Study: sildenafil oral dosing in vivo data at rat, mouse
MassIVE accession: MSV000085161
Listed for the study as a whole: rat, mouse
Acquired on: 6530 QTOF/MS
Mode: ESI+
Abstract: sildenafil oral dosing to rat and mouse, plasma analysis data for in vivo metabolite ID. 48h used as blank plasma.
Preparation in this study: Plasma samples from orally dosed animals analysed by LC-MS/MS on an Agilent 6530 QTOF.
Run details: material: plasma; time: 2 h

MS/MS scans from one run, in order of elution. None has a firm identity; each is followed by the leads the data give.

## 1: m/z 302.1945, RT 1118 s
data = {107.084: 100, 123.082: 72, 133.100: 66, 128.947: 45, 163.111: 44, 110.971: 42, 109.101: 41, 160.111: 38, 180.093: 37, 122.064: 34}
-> Fragments with one fitting formula: 109.101 C8H13+.

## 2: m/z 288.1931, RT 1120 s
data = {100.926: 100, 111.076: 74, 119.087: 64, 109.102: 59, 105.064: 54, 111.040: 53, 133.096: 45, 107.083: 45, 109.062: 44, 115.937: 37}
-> Fragments with one fitting formula: 109.102 C8H13+.

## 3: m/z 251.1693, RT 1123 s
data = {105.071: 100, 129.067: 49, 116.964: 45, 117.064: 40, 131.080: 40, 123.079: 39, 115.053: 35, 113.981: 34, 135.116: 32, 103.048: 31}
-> Unknown.

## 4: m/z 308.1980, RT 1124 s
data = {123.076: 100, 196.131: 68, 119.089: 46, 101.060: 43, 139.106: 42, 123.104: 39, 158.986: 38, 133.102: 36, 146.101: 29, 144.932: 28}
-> Fragments with one fitting formula: 133.102 C10H13+.

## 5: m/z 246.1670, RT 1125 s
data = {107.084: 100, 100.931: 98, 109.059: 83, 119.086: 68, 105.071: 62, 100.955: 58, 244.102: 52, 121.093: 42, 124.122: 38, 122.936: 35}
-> No confident match or formula.

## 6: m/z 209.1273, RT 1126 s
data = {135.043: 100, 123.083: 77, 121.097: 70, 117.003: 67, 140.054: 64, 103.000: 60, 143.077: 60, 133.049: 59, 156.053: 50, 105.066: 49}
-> Fragments with one fitting formula: 121.097 C4H13N2O2+.

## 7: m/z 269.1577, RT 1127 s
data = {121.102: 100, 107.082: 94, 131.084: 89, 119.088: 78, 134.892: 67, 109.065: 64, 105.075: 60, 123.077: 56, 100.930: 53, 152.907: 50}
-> Tentative composition C15H25O2S+. Some main peaks are unassigned, so the spectrum may be mixed.

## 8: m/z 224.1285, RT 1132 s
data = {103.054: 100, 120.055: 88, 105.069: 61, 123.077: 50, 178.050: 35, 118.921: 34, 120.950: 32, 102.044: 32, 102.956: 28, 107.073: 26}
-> The ion is C12H18NO3+. Some main peaks are unassigned, so the spectrum may be mixed.

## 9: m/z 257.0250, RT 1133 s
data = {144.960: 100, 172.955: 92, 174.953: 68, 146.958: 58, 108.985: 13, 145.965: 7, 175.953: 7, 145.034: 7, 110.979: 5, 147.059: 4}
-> Likely inorganic or metal-containing ion. Estimated probability 0.80.

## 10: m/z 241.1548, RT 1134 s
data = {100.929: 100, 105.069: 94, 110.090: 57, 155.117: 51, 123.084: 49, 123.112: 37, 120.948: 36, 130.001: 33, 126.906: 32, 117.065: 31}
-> Tentative composition C12H21N2O3+. This scan alone may not settle the call. Some main peaks are unassigned, so the spectrum may be mixed.

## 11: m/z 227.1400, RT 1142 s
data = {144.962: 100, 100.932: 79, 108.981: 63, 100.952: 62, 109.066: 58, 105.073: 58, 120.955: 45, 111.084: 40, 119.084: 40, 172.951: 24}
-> Unassigned.

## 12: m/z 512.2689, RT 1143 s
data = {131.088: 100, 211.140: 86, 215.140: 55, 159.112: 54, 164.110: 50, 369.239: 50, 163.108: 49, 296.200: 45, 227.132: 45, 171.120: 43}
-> Tentative composition C26H42NO7S+.

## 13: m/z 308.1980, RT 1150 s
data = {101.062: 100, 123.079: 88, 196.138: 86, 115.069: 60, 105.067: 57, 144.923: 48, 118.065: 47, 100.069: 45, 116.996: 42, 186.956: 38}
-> Fragments with one fitting formula: 118.065 C8H8N+.

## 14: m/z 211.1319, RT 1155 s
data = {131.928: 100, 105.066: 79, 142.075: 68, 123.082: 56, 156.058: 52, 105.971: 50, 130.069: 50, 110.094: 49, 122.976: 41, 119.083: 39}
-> Unassigned.

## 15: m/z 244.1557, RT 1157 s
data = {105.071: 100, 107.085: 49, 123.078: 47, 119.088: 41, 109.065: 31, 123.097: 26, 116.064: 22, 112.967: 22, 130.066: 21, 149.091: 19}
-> Tentative composition C12H22NO4+. Some main peaks are unassigned, so the spectrum may be mixed.

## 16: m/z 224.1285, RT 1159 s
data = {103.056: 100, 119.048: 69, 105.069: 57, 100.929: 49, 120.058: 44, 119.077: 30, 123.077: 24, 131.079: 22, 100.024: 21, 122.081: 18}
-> The ion is C12H18NO3+. This scan alone may not settle the call. Some main peaks are unassigned, so the spectrum may be mixed.

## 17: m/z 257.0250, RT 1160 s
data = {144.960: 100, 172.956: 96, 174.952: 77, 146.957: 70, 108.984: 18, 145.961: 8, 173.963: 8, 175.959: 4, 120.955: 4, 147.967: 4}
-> Likely inorganic or metal-containing ion. Estimated probability 0.80.

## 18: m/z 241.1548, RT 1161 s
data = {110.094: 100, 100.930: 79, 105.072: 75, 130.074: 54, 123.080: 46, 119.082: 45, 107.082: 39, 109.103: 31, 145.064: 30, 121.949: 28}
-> Tentative composition C12H21N2O3+. Some main peaks are unassigned, so the spectrum may be mixed.

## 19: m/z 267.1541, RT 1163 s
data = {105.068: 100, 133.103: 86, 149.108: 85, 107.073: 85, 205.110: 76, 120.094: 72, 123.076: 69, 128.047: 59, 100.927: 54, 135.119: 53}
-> No confident match or formula.

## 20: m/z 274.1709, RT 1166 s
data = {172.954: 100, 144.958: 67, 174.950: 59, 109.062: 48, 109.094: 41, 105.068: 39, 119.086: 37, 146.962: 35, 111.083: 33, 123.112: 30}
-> Unassigned.

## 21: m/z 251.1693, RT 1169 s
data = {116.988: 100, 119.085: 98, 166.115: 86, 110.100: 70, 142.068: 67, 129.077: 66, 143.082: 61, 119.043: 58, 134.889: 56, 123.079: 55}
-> Not annotated.

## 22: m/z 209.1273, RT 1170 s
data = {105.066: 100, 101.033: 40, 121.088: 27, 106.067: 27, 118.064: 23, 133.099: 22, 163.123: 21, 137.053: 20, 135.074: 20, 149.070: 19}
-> Possibly a dimer of the ion at 105.066. Neutral losses: C3H9NO2 to 118.064. Fragments with one fitting formula: 163.123 C10H15N2+.

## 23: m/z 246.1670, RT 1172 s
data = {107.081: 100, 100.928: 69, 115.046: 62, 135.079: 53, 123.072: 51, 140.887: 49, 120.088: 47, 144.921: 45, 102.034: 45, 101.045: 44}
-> Not annotated.

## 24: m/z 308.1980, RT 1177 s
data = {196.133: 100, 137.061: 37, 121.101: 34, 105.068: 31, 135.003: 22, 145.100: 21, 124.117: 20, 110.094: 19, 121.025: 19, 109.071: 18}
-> Fragments with one fitting formula: 121.101 C9H13+.

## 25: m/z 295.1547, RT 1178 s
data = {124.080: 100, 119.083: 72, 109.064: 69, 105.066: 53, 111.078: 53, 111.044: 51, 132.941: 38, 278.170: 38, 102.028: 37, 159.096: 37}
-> Tentative composition C16H23O5+. Some main peaks are unassigned, so the spectrum may be mixed.

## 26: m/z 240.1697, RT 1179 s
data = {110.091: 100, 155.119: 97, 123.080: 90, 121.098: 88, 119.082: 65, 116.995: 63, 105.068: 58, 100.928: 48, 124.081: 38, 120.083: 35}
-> Not annotated.

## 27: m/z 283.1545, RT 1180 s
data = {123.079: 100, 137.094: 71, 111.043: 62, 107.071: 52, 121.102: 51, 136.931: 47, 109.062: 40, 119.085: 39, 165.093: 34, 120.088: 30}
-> Likely formula C15H22O5 ([M+H]+, ion C15H23O5+). Some main peaks are unassigned, so the spectrum may be mixed.

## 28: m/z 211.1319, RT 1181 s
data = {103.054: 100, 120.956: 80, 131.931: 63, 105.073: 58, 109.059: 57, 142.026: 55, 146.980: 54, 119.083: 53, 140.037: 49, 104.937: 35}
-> Not annotated.

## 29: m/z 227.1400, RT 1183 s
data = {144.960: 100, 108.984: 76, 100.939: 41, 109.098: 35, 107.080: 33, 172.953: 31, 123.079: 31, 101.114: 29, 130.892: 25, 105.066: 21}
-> Fragments with one fitting formula: 105.066 C3H9N2O2+.

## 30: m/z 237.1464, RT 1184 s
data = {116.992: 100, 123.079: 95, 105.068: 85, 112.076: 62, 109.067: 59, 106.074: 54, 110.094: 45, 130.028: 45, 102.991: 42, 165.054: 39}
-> Not annotated.
